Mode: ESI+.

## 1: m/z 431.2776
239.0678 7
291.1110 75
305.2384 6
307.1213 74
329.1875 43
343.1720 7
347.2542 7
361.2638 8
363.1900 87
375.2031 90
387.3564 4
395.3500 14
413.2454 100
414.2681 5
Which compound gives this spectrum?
Ion formula C26H39O5+; adduct and structure open. This scan alone may not settle the call. Some main peaks are unassigned, so the spectrum may be mixed. Elutes at 511 s.

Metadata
Source given for the study: soil microbial community
Instrument: LTQ Orbitrap Velos Pro
Material: arid grassland soil
Time: 10 min after wet-up
Treatment: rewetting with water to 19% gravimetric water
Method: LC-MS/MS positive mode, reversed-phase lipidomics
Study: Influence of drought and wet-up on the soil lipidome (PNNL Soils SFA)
